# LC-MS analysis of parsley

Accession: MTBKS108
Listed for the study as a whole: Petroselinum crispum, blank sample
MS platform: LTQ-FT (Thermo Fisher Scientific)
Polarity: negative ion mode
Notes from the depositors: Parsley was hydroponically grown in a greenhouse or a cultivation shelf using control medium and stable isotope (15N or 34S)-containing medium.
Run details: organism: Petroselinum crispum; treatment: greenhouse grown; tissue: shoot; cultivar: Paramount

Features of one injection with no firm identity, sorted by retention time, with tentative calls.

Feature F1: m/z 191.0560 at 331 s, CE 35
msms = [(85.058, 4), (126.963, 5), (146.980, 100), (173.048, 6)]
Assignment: Ion formula probably C7H11O6-. Some main peaks are unassigned, so the spectrum may be mixed. The spectrum may be mixed.

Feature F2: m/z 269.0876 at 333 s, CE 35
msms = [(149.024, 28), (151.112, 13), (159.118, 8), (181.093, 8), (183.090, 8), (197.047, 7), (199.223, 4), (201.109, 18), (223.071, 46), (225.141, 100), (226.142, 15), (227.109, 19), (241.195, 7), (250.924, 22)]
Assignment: The ion is C9H17O9-. Another ion of the same compound would help confirm this. Some main peaks are unassigned, so the spectrum may be mixed. The spectrum may be mixed.

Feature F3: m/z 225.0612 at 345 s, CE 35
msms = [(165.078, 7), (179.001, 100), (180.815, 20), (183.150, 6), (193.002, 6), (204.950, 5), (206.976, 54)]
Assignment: Ion formula probably C7H13O8-. A better scan would help confirm this. Some main peaks are unassigned, so the spectrum may be mixed.

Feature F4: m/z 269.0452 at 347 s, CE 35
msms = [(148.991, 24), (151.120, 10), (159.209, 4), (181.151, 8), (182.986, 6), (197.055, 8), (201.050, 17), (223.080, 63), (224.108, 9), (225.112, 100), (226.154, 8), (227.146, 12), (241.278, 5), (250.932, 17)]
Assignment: Ion formula probably C15H9O5-. Some main peaks are unassigned, so the spectrum may be mixed.

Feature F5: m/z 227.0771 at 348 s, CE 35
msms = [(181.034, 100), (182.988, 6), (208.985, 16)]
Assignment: Ion formula probably C7H15O8-. Another ion of the same compound would help confirm this. The spectrum may be mixed.

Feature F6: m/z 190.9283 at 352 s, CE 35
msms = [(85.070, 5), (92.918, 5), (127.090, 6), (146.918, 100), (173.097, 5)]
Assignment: Reads as inorganic or metal-containing ion. A better scan would help confirm this. The spectrum may be mixed.

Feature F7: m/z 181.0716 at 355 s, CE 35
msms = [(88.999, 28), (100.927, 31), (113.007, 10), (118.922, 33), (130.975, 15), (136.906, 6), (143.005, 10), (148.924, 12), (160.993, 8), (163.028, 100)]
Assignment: Ion formula probably C6H13O6-. Some main peaks are unassigned, so the spectrum may be mixed.

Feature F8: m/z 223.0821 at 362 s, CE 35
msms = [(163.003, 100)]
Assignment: Ion formula probably C8H15O7-. A better scan would help confirm this. Some main peaks are unassigned, so the spectrum may be mixed.

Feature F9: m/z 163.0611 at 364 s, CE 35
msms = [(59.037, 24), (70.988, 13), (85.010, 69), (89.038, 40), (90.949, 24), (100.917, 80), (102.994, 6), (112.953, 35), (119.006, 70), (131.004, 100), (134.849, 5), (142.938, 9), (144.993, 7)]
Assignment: Ion formula probably C6H11O5-. Some main peaks are unassigned, so the spectrum may be mixed. The spectrum may be mixed.

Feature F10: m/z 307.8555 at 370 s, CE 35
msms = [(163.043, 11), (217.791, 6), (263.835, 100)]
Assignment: Reads as inorganic or metal-containing ion. A better scan would help confirm this.

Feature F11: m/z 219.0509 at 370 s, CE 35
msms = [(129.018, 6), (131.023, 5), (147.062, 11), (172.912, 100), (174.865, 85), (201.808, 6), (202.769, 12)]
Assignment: Ion formula probably C8H11O7-. Some main peaks are unassigned, so the spectrum may be mixed. The spectrum may be mixed.

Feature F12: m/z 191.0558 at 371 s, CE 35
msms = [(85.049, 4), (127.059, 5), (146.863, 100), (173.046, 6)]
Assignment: Ion formula probably C7H11O6-. A better scan would help confirm this. Some main peaks are unassigned, so the spectrum may be mixed. The spectrum may be mixed.

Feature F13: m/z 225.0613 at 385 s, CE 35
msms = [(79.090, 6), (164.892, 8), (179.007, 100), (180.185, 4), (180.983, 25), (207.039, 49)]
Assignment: The ion is C7H13O8-. A better scan would help confirm this. Some main peaks are unassigned, so the spectrum may be mixed.

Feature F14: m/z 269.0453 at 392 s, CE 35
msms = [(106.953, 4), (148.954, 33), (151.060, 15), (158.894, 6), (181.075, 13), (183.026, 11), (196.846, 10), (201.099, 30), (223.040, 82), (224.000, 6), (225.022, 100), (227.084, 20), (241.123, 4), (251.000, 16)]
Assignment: Ion formula probably C15H9O5-. Some main peaks are unassigned, so the spectrum may be mixed.

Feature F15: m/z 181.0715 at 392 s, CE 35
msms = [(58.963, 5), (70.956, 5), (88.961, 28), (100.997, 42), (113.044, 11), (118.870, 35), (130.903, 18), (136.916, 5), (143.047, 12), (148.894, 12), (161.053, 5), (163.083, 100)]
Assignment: Ion formula probably C6H13O6-. Some main peaks are unassigned, so the spectrum may be mixed.

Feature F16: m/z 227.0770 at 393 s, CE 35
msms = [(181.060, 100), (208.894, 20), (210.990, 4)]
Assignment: Ion formula probably C7H15O8-. A better scan would help confirm this. Some main peaks are unassigned, so the spectrum may be mixed. The spectrum may be mixed.

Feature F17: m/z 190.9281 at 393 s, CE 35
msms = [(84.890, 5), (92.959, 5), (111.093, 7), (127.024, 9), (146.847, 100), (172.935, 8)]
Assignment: Reads as inorganic or metal-containing ion. The spectrum may be mixed.

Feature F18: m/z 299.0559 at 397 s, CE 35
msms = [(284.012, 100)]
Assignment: Ion formula probably C16H11O6-. Some main peaks are unassigned, so the spectrum may be mixed.

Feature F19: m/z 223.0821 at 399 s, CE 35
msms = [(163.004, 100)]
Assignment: Ion formula probably C8H15O7-. Another ion of the same compound would help confirm this. Some main peaks are unassigned, so the spectrum may be mixed. The spectrum may be mixed.

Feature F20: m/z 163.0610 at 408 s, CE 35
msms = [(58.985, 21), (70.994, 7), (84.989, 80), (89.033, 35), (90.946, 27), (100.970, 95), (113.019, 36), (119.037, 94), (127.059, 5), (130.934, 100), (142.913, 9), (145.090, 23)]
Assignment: Ion formula probably C6H11O5-. Some main peaks are unassigned, so the spectrum may be mixed. The spectrum may be mixed.

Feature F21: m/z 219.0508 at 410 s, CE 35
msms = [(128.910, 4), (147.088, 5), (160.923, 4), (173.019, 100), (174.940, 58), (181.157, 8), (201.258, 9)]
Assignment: Ion formula probably C8H11O7-. A better scan would help confirm this. Some main peaks are unassigned, so the spectrum may be mixed.

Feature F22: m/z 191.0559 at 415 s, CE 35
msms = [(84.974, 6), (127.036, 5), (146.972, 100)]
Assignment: Ion formula probably C7H11O6-. Some main peaks are unassigned, so the spectrum may be mixed. The spectrum may be mixed.

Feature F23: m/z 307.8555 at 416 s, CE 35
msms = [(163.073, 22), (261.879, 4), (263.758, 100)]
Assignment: Reads as inorganic or metal-containing ion.

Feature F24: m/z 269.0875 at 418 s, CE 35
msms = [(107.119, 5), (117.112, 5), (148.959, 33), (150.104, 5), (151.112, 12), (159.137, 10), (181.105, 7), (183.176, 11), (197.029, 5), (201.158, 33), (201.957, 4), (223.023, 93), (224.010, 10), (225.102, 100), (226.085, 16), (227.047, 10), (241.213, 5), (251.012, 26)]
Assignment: Ion formula probably C9H17O9-. Another ion of the same compound would help confirm this. Some main peaks are unassigned, so the spectrum may be mixed. The spectrum may be mixed.

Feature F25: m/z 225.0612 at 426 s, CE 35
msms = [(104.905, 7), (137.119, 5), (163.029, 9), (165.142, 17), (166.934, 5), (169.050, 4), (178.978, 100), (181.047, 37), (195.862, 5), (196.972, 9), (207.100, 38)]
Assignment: Ion formula probably C7H13O8-. A better scan would help confirm this. Some main peaks are unassigned, so the spectrum may be mixed.
